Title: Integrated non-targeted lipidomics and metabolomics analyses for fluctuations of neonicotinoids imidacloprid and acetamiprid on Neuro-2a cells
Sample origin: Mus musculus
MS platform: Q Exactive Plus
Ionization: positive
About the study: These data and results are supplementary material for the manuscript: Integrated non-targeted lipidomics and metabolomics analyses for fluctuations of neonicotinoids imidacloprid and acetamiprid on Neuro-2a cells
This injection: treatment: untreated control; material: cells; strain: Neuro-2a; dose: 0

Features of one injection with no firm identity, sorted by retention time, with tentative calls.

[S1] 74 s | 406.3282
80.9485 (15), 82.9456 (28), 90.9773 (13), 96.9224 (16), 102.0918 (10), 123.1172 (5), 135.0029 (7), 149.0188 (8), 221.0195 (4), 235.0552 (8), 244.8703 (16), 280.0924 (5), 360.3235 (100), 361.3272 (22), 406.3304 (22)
Neutral losses: CH2O2 to 360.3235. Small ions: 102.0918 C5H12NO+. Ranked ion formulas (unconfirmed): C20H44N3O5+ (38% of fragment height). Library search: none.

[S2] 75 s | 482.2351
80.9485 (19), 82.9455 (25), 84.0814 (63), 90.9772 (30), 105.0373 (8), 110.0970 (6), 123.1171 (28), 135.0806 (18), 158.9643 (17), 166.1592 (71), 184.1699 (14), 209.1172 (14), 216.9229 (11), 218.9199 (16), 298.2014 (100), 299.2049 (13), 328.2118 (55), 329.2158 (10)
Small ions: 166.1592 C11H20N+, 110.0970 C7H12N+, 84.0814 C5H10N+. Commonly read as 84.0814 (lysine or pipecolate immonium), though other structures fit. Ranked ion formulas (unconfirmed): C28H36NO4S+ (67% of fragment height). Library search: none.

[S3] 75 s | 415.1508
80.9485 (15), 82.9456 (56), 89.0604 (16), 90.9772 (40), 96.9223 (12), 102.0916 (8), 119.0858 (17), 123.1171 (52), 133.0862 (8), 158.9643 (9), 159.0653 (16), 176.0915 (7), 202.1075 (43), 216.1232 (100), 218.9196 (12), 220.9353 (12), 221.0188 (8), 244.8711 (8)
Small ions: 119.0858 C9H11+, 102.0916 C5H12NO+, 89.0604 C4H9O2+. Commonly read as 89.0604 (polyethylene glycol unit), though other structures fit. No confident formula. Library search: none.

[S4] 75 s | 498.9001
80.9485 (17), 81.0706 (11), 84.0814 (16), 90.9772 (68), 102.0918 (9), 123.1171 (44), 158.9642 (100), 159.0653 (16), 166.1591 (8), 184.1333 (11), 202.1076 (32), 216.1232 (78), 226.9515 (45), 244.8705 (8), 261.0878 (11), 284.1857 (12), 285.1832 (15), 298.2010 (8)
Small ions: 166.1591 C11H20N+, 102.0918 C5H12NO+, 84.0814 C5H10N+, 81.0706 C6H9+. Commonly read as 84.0814 (lysine or pipecolate immonium), though other structures fit. No confident formula. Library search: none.

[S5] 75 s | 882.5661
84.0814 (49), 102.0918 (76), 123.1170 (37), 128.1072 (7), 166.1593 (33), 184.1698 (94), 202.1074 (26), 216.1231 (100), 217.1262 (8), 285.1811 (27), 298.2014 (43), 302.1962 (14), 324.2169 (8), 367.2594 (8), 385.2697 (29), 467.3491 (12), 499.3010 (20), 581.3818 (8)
Small ions: 166.1593 C11H20N+, 102.0918 C5H12NO+, 84.0814 C5H10N+. Commonly read as 84.0814 (lysine or pipecolate immonium), though other structures fit. No confident formula. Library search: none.

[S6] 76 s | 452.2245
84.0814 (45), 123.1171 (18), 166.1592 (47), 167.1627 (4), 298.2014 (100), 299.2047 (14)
[M+Na]+ of C21H35NO8; best candidate, uncertain: COC(=O)CCC(=O)OCCN1C(C)(C)CC(OC(=O)CCC(=O)OC)CC1(C)C.
Structure candidates for C21H35NO8 [M+Na]+, most likely first: COC(=O)CCC(=O)OCCN1C(C)(C)CC(OC(=O)CCC(=O)OC)CC1(C)C, p=0.52; none of these, p=0.48
Peaks: 298.2014 = C16H28NO4+; 166.1592 = C11H20N+; 84.0814 = C5H10N+

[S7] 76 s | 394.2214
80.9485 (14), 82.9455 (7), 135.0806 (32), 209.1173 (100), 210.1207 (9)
No confident formula. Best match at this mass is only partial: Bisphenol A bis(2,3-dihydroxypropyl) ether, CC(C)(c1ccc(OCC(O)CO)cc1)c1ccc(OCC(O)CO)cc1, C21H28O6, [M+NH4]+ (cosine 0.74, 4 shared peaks).

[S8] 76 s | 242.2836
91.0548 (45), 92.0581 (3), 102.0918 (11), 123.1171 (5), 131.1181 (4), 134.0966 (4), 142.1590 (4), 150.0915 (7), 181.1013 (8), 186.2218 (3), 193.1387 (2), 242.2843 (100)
Tentative composition C16H36N+.

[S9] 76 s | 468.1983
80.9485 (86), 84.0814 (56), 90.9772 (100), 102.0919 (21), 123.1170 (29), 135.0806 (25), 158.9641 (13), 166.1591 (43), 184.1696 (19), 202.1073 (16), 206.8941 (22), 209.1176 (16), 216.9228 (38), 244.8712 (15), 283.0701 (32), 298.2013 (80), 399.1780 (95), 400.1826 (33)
Small ions: 166.1591 C11H20N+, 102.0919 C5H12NO+, 84.0814 C5H10N+. Commonly read as 84.0814 (lysine or pipecolate immonium), though other structures fit. No confident formula. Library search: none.

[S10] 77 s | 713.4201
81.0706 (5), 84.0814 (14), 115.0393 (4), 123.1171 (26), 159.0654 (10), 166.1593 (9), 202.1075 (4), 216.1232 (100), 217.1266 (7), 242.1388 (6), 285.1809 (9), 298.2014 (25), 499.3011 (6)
Tentative composition C36H61N2O12+.
Peaks: 298.2014 = C16H28NO4+; 285.1809 = C14H25N2O4+; 242.1388 = C12H20NO4+; 216.1232 = C10H18NO4+; 202.1075 = C9H16NO4+; 166.1593 = C11H20N+; 159.0654 = C7H11O4+; 115.0393 = C5H7O3+; 84.0814 = C5H10N+; 81.0706 = C6H9+

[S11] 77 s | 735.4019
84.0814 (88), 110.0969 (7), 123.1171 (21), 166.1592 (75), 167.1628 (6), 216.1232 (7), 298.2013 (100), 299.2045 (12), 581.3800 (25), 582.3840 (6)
Small ions: 166.1592 C11H20N+, 110.0969 C7H12N+, 84.0814 C5H10N+. Commonly read as 84.0814 (lysine or pipecolate immonium), though other structures fit. No confident formula. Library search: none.

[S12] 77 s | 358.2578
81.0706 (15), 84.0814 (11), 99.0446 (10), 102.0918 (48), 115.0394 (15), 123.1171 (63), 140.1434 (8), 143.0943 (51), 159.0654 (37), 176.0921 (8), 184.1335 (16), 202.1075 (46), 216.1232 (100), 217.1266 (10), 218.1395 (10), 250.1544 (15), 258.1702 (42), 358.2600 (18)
Ranked ion formulas (unconfirmed): C19H36NO5+ (90% of fragment height). Under C19H36NO5+: fragment formulas: 258.1702 C13H24NO4+, 218.1395 C10H20NO4+, 216.1232 C10H18NO4+, 202.1075 C9H16NO4+, 184.1335 C10H18NO2+, 176.0921 C7H14NO4+, 159.0654 C7H11O4+, 140.1434 C9H18N+, 115.0394 C5H7O3+, 102.0918 C5H12NO+, 99.0446 C5H7O2+, 84.0814 C5H10N+, 81.0706 C6H9+. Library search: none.

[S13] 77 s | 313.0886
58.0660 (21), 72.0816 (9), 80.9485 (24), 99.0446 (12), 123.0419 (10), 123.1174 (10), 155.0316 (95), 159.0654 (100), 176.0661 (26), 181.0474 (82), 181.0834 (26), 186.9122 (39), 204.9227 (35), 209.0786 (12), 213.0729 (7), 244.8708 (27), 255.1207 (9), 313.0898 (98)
Neutral losses: C5H8O4 to 181.0474. Small ions: 99.0446 C5H7O2+, 72.0816 C4H10N+, 58.0660 C3H8N+. No confident formula. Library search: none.

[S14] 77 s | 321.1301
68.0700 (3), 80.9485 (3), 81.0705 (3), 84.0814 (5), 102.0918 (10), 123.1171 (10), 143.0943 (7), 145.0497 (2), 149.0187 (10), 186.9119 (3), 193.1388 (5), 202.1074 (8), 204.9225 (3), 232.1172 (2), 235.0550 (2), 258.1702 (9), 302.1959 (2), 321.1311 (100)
Small ions: 102.0918 C5H12NO+, 84.0814 C5H10N+, 81.0705 C6H9+. Commonly read as 84.0814 (lysine or pipecolate immonium), though other structures fit. No confident formula. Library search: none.

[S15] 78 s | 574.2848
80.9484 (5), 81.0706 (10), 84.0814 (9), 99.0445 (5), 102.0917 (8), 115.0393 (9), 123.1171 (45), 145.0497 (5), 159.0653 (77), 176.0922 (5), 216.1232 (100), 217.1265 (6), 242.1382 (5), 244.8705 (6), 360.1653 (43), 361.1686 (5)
Tentative composition C27H44NO12+.
Peaks: 360.1653 = C16H26NO8+; 216.1232 = C10H18NO4+; 176.0922 = C7H14NO4+; 159.0653 = C7H11O4+; 145.0497 = C6H9O4+; 115.0393 = C5H7O3+; 102.0917 = C5H12NO+; 99.0445 = C5H7O2+; 84.0814 = C5H10N+; 81.0706 = C6H9+

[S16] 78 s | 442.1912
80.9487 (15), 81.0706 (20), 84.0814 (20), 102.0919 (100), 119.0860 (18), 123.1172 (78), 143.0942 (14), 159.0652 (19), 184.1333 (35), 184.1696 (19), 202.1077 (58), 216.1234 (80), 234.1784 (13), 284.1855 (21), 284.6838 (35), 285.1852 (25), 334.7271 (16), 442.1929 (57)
Ranked ion formulas (unconfirmed): C17H32NO12+ (75% of fragment height). Under C17H32NO12+: main product ions: 284.1855 C15H26NO4+, 216.1234 C10H18NO4+, 202.1077 C9H16NO4+, 184.1696 C11H22NO+, 184.1333 C10H18NO2+, 159.0652 C7H11O4+, 119.0860 C9H11+, 81.0706 C6H9+. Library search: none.

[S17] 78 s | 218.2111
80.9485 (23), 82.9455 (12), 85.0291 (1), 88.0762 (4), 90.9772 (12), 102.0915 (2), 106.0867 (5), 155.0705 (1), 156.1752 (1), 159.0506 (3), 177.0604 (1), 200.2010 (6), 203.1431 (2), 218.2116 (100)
Tentative composition C12H28NO2+. This spectrum alone may not be enough to confirm it.

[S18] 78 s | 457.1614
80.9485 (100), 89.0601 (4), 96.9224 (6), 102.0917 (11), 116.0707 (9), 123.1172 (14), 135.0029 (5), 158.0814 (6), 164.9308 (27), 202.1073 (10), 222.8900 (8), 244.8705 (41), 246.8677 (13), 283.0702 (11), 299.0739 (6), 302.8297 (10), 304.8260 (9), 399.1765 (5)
Tentative composition C23H30KO7+. Another ion of the same compound would help confirm this. Some main peaks are unassigned, so the spectrum may be mixed.

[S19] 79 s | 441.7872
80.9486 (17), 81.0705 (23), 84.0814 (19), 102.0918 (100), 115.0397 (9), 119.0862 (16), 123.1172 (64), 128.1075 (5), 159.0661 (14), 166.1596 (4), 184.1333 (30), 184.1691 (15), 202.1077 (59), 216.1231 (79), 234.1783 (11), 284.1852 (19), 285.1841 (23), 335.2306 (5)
Small ions: 119.0862 C9H11+, 115.0397 C5H7O3+, 102.0918 C5H12NO+, 84.0814 C5H10N+, 81.0705 C6H9+. Commonly read as 84.0814 (lysine or pipecolate immonium), though other structures fit. No confident formula. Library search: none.

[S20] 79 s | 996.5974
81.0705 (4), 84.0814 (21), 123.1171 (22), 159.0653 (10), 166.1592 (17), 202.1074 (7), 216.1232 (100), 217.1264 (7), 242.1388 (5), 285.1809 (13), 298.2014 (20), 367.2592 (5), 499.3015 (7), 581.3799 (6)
Small ions: 166.1592 C11H20N+, 84.0814 C5H10N+. Commonly read as 84.0814 (lysine or pipecolate immonium), though other structures fit. No confident formula. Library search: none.

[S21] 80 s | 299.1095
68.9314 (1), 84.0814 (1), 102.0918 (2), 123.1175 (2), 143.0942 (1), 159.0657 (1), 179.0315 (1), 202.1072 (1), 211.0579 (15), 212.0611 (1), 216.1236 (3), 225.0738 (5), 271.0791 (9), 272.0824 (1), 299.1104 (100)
[M+Na]+ of C12H20O7; best candidate, uncertain: Triethyl citrate, CCOC(=O)CC(O)(CC(=O)OCC)C(=O)OCC. Class: Carboxylic acids and derivatives.
Structure candidates for C12H20O7 [M+Na]+, most likely first: Triethyl citrate, CCOC(=O)CC(O)(CC(=O)OCC)C(=O)OCC, p=0.65; CCOC(=O)C(O)C1CCC(C(O)C(=O)OCC)O1, p=0.06; diethyl 3-hydroxy-3-(2-methoxyacetyl)pentanedioate, CCOC(=O)CC(O)(CC(=O)OCC)C(=O)COC, p=0.05; none of these, p=0.24
Peaks: 299.1104 = precursor; 271.0791 = C10H16NaO7+ loss of C2H4; 225.0738 = C9H14NaO5+ loss of C3H6O2; 211.0579 = C8H12NaO5+ loss of C4H8O2; 179.0315 = C7H8NaO4+; 159.0657 = C7H11O4+

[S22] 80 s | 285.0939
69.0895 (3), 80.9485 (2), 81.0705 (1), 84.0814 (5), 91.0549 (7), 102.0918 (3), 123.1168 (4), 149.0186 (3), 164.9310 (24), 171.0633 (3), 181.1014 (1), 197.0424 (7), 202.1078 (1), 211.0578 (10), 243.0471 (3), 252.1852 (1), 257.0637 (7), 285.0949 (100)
Neutral losses: C2H4 to 257.0637, C3H6 to 243.0471. Small ions: 91.0549 C7H7+, 84.0814 C5H10N+. Commonly read as 91.0549 (benzyl or tropylium), 84.0814 (lysine or pipecolate immonium), though other structures fit. No confident formula. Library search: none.

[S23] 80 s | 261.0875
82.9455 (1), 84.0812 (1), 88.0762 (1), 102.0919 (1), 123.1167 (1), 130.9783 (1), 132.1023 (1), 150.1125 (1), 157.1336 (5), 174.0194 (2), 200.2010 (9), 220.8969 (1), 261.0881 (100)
Tentative composition C8H18N2NaO4S+.
Peaks: 261.0881 = precursor; 174.0194 = C4H9NNaO3S+ loss of C4H9NO; 157.1336 = C8H17N2O+; 150.1125 = C6H16NO3+; 132.1023 = C6H14NO2+; 130.9783 = C2H4NaO3S+; 102.0919 = C5H12NO+; 88.0762 = C4H10NO+; 84.0812 = C5H10N+

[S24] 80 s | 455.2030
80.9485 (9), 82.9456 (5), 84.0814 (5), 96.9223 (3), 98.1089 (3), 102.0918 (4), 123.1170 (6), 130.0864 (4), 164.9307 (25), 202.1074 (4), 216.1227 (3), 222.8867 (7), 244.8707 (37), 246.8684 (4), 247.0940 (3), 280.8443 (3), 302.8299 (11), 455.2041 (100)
Small ions: 102.0918 C5H12NO+, 84.0814 C5H10N+. No confident formula. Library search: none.

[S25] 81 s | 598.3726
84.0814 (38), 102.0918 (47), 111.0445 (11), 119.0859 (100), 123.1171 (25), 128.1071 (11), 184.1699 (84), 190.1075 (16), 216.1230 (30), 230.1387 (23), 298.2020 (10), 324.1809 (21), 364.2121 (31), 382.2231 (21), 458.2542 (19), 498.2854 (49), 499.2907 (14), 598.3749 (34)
Small ions: 119.0859 C9H11+, 111.0445 C6H7O2+, 102.0918 C5H12NO+, 84.0814 C5H10N+. Commonly read as 84.0814 (lysine or pipecolate immonium), though other structures fit. Ranked ion formulas (unconfirmed): C35H52NO7+ (96% of fragment height). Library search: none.
